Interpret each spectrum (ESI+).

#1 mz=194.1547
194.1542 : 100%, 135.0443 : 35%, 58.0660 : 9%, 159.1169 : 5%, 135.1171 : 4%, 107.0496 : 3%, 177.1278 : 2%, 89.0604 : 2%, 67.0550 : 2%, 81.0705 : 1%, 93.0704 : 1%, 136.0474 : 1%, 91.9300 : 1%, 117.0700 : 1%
Ion C12H20NO+, likely [M+H]+ of C12H19NO; structure open. Elutes at 1.5 min.

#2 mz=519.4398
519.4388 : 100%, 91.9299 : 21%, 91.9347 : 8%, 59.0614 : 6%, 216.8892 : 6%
Tentative composition C31H60NaO4+. This ion alone may not settle the call. Elutes at 1.4 min.

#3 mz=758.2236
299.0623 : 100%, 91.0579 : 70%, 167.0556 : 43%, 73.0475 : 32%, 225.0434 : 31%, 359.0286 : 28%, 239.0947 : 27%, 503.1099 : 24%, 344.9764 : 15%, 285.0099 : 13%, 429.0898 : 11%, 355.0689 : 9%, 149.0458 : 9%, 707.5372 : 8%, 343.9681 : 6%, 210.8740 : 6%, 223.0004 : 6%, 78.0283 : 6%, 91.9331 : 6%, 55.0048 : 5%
Likely siloxane background ion. Estimated probability 0.95. Elutes at 1.2 min.

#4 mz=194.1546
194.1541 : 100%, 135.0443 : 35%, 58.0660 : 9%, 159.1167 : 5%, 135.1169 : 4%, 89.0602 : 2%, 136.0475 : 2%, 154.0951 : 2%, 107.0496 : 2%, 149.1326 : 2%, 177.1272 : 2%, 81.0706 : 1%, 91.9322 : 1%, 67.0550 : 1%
Ion C12H20NO+, likely [M+H]+ of C12H19NO; structure open. Elutes at 1.1 min.

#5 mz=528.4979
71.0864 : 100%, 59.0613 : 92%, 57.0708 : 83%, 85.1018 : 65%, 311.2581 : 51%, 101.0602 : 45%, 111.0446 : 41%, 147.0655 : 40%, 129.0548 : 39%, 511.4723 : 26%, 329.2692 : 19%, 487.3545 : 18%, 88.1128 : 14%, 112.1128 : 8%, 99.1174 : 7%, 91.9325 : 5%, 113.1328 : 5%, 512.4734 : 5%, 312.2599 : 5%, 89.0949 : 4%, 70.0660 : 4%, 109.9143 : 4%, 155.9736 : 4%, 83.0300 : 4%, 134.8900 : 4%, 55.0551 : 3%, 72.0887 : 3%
Ion C32H66NO4+, likely [M+NH4]+ of C32H62O4; structure open. Likely class: Fatty Acyls. Estimated probability 0.90. Elutes at 1.8 min.
Chance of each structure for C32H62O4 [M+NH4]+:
- 16% bis(11-methyldodecyl) hexanedioate, CC(C)CCCCCCCCCCOC(=O)CCCCC(=O)OCCCCCCCCCCC(C)C
- 12% ditridecyl hexanedioate, CCCCCCCCCCCCCOC(=O)CCCCC(=O)OCCCCCCCCCCCCC
- 72% none of these
Fragment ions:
- 57.0708 C4H9+
- 71.0864 C5H11+
- 85.1018 C6H13+
- 99.1174 C7H15+
- 101.0602 C5H9O2+
- 111.0446 C6H7O2+
- 113.1328 C8H17+
- 129.0548 C6H9O3+
- 147.0655 C6H11O4+
- 329.2692 C19H37O4+
- 511.4723 C32H63O4+

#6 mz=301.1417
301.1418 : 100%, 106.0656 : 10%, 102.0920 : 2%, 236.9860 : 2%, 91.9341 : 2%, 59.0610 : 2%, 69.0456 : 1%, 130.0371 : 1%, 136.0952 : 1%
Candidate ion formulas, none certain: C14H17N6O2+ (78% of fragment height). Low-mass fragments fit 106.0656 C7H8N+, 69.0456 C3H5N2+, 59.0610 C2H7N2+. Elutes at 1.0 min.

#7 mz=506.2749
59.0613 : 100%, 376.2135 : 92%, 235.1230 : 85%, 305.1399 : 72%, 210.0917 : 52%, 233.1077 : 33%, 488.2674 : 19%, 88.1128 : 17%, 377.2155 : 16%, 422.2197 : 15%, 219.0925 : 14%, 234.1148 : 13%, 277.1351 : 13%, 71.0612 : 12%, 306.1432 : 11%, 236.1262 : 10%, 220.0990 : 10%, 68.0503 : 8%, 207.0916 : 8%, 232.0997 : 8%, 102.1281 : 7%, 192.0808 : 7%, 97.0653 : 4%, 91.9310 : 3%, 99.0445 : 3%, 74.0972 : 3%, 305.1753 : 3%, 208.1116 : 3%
Tentative composition C27H40NO8+. This scan alone may not settle the call. Estimated probability 0.80. Elutes at 1.9 min.
Fragment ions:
- 192.0808 C14H10N+
- 210.0917 C14H12NO+
- 220.0990 C12H14NO3+
- 232.0997 C13H14NO3+
- 234.1148 C13H16NO3+
- 235.1230 C13H17NO3+•
- 305.1399 C17H21O5+
- 376.2135 C21H30NO5+
- 422.2197 C22H32NO7+
- 488.2674 C27H38NO7+

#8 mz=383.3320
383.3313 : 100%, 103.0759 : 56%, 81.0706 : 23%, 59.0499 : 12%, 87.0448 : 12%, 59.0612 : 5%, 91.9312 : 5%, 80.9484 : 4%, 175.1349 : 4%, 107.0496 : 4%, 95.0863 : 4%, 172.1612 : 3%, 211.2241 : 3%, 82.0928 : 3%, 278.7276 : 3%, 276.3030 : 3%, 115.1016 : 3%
Composition C27H43O+; not identified further. This scan alone may not settle the call. Elutes at 1.4 min.

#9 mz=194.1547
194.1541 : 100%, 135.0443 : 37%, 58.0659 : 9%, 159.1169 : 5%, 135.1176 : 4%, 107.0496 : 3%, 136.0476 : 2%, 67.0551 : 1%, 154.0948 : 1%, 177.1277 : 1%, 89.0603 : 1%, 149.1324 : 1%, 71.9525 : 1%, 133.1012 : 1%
Ion C12H20NO+, likely [M+H]+ of C12H19NO; structure open. Elutes at 1.2 min.

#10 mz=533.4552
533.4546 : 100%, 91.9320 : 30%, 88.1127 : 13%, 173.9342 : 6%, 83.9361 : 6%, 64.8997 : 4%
Composition C32H62NaO4+; not identified further. This ion alone may not settle the call. Elutes at 1.1 min.

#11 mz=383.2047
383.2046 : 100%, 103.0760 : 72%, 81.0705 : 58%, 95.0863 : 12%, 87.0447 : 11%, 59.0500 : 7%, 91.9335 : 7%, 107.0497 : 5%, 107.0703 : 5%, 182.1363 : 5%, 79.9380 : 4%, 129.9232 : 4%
Tentative composition C16H27N6O5+. The call may need more than this one scan. Estimated probability 0.73. Elutes at 1.2 min.
Chance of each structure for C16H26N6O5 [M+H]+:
- 30% PyroGlu-Pro-Arg, NC(N)=NCCCC(NC(=O)C1CCCN1C(=O)C1CCC(=O)N1)C(=O)O
- 70% none of these
Fragment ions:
- 59.0500 C3H7O+
- 81.0705 C6H9+
- 87.0447 C4H7O2+
- 95.0863 C7H11+
- 103.0760 C5H11O2+
- 107.0497 C7H7O+
- 107.0703 C4H11O3+
- 383.2046 C16H27N6O5+ (precursor)

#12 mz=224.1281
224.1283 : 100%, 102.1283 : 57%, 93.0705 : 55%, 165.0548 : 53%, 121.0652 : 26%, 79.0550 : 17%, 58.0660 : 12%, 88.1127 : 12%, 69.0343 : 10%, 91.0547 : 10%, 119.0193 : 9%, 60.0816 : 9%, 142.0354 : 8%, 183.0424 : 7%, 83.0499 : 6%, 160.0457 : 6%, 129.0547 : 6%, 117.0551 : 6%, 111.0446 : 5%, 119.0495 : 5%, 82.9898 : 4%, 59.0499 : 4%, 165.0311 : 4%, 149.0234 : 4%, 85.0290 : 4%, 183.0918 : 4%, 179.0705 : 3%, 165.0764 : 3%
Composition C12H18NO3+; not identified further. Estimated probability 1.00. Elutes at 1.7 min.
Fragment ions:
- 58.0660 C3H8N+
- 59.0499 C3H7O+
- 60.0816 C3H10N+
- 69.0343 C4H5O+
- 79.0550 C6H7+
- 83.0499 C5H7O+
- 85.0290 C4H5O2+
- 88.1127 C5H14N+
- 91.0547 C7H7+
- 93.0705 C7H9+
- 111.0446 C6H7O2+
- 117.0551 C5H9O3+
- 119.0495 C8H7O+
- 121.0652 C8H9O+
- 129.0547 C6H9O3+
- 165.0548 C9H9O3+
- 179.0705 C10H11O3+
- 224.1283 C12H18NO3+ (precursor)

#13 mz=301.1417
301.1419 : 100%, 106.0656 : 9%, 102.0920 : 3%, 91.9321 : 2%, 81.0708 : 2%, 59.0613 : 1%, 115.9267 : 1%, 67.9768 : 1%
Low-mass fragments fit 106.0656 C7H8N+, 81.0708 C6H9+, 59.0613 C2H7N2+. Elutes at 1.1 min.

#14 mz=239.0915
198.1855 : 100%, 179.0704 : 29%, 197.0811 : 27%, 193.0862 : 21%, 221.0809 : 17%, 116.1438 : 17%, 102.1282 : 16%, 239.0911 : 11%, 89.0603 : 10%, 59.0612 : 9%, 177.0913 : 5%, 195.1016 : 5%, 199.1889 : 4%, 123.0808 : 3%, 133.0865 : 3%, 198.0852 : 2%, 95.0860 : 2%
Ion C12H15O5+, likely [M+H]+ of C12H14O5; structure open. Some main peaks are unassigned, so the spectrum may be mixed. Elutes at 1.7 min.

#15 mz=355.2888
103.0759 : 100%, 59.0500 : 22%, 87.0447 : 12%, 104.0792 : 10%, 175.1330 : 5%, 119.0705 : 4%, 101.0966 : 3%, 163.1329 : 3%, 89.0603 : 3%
Ion C17H40NO6+, likely [M+NH4]+ of C17H36O6; structure open. The selected precursor is its M+1 isotope peak. Estimated probability 0.81. Elutes at 1.2 min.

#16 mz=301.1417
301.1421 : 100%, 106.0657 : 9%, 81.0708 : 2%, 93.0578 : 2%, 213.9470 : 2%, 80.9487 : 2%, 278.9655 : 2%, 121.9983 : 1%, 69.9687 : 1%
Low-mass fragments fit 106.0657 C7H8N+, 81.0708 C6H9+. Elutes at 1.3 min.

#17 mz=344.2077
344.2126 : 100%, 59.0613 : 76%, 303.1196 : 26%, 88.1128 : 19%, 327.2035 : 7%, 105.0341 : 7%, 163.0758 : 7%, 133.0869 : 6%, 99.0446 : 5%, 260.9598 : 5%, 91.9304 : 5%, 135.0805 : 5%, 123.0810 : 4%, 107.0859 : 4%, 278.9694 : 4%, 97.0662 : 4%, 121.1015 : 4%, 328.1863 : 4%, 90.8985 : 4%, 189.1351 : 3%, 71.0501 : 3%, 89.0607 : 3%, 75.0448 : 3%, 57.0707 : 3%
Low-mass fragments fit 121.1015 C9H13+, 107.0859 C8H11+, 97.0662 C6H9O+, 88.1128 C5H14N+, 59.0613 C2H7N2+. Elutes at 1.9 min.

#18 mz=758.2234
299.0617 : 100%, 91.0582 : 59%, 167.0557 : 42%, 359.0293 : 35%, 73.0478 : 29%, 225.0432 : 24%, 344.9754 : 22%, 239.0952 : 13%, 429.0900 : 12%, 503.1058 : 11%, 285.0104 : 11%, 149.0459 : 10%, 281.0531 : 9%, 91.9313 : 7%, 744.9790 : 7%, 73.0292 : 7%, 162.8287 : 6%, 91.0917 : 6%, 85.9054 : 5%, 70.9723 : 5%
Likely siloxane background ion. Estimated probability 0.95. Elutes at 1.4 min.

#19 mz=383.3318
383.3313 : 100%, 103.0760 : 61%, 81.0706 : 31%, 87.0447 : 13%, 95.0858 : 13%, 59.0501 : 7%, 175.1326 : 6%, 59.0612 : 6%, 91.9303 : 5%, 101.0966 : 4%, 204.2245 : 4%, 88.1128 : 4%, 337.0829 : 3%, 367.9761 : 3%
Tentative composition C27H43O+. This scan alone may not settle the call. Elutes at 1.2 min.

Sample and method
Source: Homo sapiens
MS platform: Q-Exactive
Preparation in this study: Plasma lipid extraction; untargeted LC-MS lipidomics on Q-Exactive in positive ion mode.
Method: positive mode LC-MS, Q-Exactive
Material: plasma
Clinical group: early-stage lung cancer
Project: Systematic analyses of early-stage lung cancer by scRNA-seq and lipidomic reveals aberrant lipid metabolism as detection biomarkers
